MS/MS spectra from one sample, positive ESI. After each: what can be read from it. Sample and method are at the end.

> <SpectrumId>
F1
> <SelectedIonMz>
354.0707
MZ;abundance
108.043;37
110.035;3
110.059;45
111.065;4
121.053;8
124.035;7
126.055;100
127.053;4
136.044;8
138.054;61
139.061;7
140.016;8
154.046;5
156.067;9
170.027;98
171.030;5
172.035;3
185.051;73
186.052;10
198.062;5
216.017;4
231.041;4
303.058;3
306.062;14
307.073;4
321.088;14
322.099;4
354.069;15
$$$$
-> Likely 4'-O-Demethyl pantoprazole sulfide, COc1c(CSc2nc3ccc(OC(F)F)cc3[nH]2)[nH]ccc1=O (C15H13F2N3O3S, [M+H]+). Estimated probability 0.83. Eluted at 3.8 min.
Chance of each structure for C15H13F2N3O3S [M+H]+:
- 0.83 4'-O-Demethyl pantoprazole sulfide, COc1c(CSc2nc3ccc(OC(F)F)cc3[nH]2)[nH]ccc1=O
- 0.17 not listed
Annotated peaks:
- m/z 354.069 C15H14F2N3O3S+ (precursor)
- m/z 154.046 C8H6F2N+
- m/z 110.059 C6H8NO+
- m/z 108.043 C6H6NO+

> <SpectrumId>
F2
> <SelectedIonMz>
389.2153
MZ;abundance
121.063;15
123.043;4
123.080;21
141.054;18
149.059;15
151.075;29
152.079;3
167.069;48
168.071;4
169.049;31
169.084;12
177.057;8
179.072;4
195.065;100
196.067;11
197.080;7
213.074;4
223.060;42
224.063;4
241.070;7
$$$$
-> C19H33O8+; most likely C19H32O8 as [M+H]+. No structure assigned. This scan alone may not settle the call. Estimated probability 0.88. Eluted at 5.2 min.
Chance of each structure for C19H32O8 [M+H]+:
- 0.15 CC(C)(COC(=O)CCCCCCCC(=O)O)COC(=O)CCCC(=O)O (in silico)
- 0.85 not listed
Annotated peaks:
- m/z 213.074 C10H13O5+
- m/z 197.080 C10H13O4+
- m/z 195.065 C10H11O4+
- m/z 169.084 C9H13O3+
- m/z 169.049 C8H9O4+
- m/z 167.069 C9H11O3+
- m/z 151.075 C9H11O2+
- m/z 149.059 C9H9O2+
- m/z 141.054 C7H9O3+
- m/z 123.080 C8H11O+
- m/z 123.043 C7H7O2+
- m/z 121.063 C8H9O+

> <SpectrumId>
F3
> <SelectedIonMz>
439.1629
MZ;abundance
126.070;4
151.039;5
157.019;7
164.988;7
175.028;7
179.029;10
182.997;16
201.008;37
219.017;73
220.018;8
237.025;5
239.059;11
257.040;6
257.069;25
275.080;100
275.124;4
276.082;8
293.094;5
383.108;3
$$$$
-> C22H24ClN6O2+; most likely C22H23ClN6O2 as [M+H]+. No structure assigned. This scan alone may not settle the call. Estimated probability 0.77. Eluted at 4.6 min.
Chance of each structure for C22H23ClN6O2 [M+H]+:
- 0.25 CC(O)CCc1nc(Cl)c(CO)n1Cc1ccc(-c2ccccc2-c2nn[nH]n2)cc1
- 0.21 CCCCc1nc(Cl)c(C(O)O)n1Cc1ccc(-c2ccccc2-c2nn[nH]n2)cc1
- 0.07 CCCC(O)c1nc(Cl)c(CO)n1Cc1ccc(-c2ccccc2-c2nn[nH]n2)cc1
- 0.47 not listed
Annotated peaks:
- m/z 201.008 C12H6ClO+

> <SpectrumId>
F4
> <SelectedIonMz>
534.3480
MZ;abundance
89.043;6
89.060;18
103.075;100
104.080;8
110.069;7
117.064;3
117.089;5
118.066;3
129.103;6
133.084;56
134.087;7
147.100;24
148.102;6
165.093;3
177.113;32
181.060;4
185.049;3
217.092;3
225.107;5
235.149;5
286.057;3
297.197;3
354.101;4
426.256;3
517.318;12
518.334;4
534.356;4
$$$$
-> Best ion formula, uncertain: C23H52NO12+. The call may need more than this one scan. Estimated probability 0.56. Eluted at 3.5 min.
Annotated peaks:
- m/z 517.318 C23H49O12+ (loss of NH3)
- m/z 235.149 C18H19+
- m/z 147.100 C7H15O3+
- m/z 133.084 C6H13O3+
- m/z 103.075 C5H11O2+
- m/z 89.060 C4H9O2+

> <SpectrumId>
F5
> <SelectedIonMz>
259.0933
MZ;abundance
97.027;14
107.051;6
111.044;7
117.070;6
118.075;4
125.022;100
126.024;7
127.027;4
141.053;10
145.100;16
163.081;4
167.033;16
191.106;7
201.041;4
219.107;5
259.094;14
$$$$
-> Best ion formula, uncertain: C13H16NaO4+. Another ion of the same compound would help confirm this. Estimated probability 0.84. Eluted at 4.0 min.
Annotated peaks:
- m/z 259.094 C13H16NaO4+ (precursor)
- m/z 191.106 C12H15O2+ (loss of CHNaO2)
- m/z 167.033 C8H7O4+ (loss of C5H9Na)
- m/z 145.100 C11H13+
- m/z 117.070 C9H9+
- m/z 111.044 C6H7O2+

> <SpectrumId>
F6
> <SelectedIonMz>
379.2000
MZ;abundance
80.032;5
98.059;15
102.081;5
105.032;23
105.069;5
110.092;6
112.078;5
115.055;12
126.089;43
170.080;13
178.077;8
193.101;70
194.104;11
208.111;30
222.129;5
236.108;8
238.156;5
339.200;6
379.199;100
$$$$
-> C23H27N2O3+; most likely C23H26N2O3 as [M+H]+. No structure assigned. Estimated probability 0.84. Eluted at 4.6 min.
Chance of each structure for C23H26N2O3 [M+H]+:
- 0.29 O=C(OC1C[N+]2([O-])CCC1CC2)N1CCc2ccccc2C1c1ccccc1
- 0.07 O=C(OC1CN2CCC1C(O)C2)N1CCc2ccccc2C1c1ccccc1 (in silico)
- 0.64 not listed
Annotated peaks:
- m/z 379.199 C23H27N2O3+ (precursor)
- m/z 238.156 C17H20N+
- m/z 236.108 C16H14NO+
- m/z 208.111 C15H14N+
- m/z 193.101 C15H13+
- m/z 170.080 C8H12NO3+
- m/z 115.055 C9H7+
- m/z 105.069 C8H9+
- m/z 105.032 C7H5O+
- m/z 98.059 C5H8NO+

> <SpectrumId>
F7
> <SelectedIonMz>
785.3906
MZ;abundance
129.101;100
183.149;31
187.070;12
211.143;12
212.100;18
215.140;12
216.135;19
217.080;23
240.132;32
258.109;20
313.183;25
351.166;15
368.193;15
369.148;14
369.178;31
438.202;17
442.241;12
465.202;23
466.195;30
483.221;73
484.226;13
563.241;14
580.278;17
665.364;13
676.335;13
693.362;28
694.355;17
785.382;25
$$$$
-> No annotation. Eluted at 2.8 min.

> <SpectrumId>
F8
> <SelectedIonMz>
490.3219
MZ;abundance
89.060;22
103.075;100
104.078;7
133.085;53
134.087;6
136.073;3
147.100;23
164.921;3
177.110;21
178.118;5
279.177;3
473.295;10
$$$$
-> Likely COCCOCCOCCOCCOCCOCCOCCOCCOCCOCCO (C21H44O11, [M+NH4]+). Estimated probability 0.74. Eluted at 3.4 min.
Chance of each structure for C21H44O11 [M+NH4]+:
- 0.74 COCCOCCOCCOCCOCCOCCOCCOCCOCCOCCO
- 0.26 not listed
Annotated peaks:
- m/z 473.295 C21H45O11+ (loss of NH3)
- m/z 177.110 C8H17O4+
- m/z 147.100 C7H15O3+
- m/z 133.085 C6H13O3+
- m/z 103.075 C5H11O2+
- m/z 89.060 C4H9O2+

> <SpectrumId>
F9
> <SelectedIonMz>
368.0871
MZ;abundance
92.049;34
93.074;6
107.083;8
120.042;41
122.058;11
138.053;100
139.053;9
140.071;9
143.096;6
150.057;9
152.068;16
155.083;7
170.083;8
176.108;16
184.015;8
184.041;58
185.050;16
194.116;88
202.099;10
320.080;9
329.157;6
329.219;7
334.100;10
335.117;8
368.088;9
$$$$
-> [M+H]+ of C16H15F2N3O3S; best candidate, uncertain: Pantoprazole sulfide, COc1ccnc(CSc2nc3ccc(OC(F)F)cc3[nH]2)c1OC. Estimated probability 0.70. Eluted at 4.0 min.
Chance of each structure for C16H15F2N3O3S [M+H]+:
- 0.70 Pantoprazole sulfide, COc1ccnc(CSc2nc3ccc(OC(F)F)cc3[nH]2)c1OC
- 0.30 not listed
Annotated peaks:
- m/z 368.088 C16H16F2N3O3S+ (precursor)
- m/z 334.100 C16H14F2N3O3+ (loss of H2S)
- m/z 320.080 C15H12F2N3O3+ (loss of CH4S)
- m/z 152.068 C8H10NO2+
- m/z 143.096 C7H12FN2+
- m/z 138.053 C7H8NO2+
- m/z 122.058 C7H8NO+

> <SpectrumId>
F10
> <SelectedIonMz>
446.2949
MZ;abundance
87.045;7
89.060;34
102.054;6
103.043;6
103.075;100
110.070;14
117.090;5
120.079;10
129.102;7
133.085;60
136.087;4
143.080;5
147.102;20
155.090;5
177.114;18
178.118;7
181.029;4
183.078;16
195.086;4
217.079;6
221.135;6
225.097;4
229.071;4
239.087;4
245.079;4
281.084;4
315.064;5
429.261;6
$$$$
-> Best ion formula, uncertain: C19H44NO10+. Estimated probability 0.68. Eluted at 3.3 min.
Chance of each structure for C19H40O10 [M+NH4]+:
- 0.43 nonaethylene glycol monomethyl ether, COCCOCCOCCOCCOCCOCCOCCOCCOCCO
- 0.57 not listed
Annotated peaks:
- m/z 229.071 C10H13O6+
- m/z 195.086 C7H15O6+
- m/z 183.078 C13H11O+
- m/z 147.102 C7H15O3+
- m/z 133.085 C6H13O3+
- m/z 117.090 C6H13O2+
- m/z 103.075 C5H11O2+
- m/z 89.060 C4H9O2+
- m/z 87.045 C4H7O2+

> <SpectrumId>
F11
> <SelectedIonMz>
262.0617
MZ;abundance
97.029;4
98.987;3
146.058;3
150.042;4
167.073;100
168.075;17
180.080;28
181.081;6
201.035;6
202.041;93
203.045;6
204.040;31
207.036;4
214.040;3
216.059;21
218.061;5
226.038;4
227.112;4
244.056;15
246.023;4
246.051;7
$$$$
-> [M+H]+ of C14H12ClNO2; best candidate, uncertain: 3-(4-chlorophenyl)-3-pyridin-2-ylpropanoic acid, O=C(O)CC(c1ccc(Cl)cc1)c1ccccn1. Estimated probability 0.57. Eluted at 3.8 min.
Chance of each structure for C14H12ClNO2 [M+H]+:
- 0.57 3-(4-chlorophenyl)-3-pyridin-2-ylpropanoic acid, O=C(O)CC(c1ccc(Cl)cc1)c1ccccn1
- 0.43 not listed
Annotated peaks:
- m/z 202.041 C12H9ClN+ (loss of C2H4O2)
- m/z 180.080 C13H10N+ (loss of CH3ClO2)

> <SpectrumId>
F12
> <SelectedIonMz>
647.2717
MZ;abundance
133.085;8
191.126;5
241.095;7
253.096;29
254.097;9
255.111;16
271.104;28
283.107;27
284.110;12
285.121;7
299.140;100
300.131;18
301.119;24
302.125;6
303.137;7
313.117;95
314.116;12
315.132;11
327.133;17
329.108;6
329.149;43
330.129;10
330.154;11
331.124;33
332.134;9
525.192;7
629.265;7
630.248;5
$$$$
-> Ranked ion formulas (unconfirmed): C31H43N4O9S+, score 0.14; C27H43N4O14+, score 0.14; C39H39N2O7+, score 0.10. Eluted at 4.5 min.

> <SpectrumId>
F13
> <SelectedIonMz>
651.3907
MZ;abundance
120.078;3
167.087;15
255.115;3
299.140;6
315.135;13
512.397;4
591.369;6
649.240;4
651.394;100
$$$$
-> Neutral losses: C2H4O2 to 591.369. Ranked ion formulas (unconfirmed): C36H59O8S+, score 0.11. Eluted at 5.0 min.

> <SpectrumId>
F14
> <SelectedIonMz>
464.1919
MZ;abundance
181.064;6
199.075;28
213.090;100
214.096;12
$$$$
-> No annotation. Eluted at 2.9 min.

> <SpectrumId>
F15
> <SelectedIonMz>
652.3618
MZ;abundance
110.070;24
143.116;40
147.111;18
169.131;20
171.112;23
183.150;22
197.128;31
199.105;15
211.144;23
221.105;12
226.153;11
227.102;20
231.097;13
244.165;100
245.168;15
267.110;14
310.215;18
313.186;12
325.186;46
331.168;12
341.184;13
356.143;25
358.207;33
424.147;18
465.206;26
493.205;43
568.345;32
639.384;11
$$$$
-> Small ions: 147.111 C6H15N2O2+. Eluted at 3.4 min.

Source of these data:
Species: Homo sapiens
Mass spectrometer: maXis
Study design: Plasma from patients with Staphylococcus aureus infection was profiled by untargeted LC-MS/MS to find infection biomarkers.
Material: plasma
Title: S aureus infection biomarkers
Keywords: GNPS, Metabolomics, plasma, human
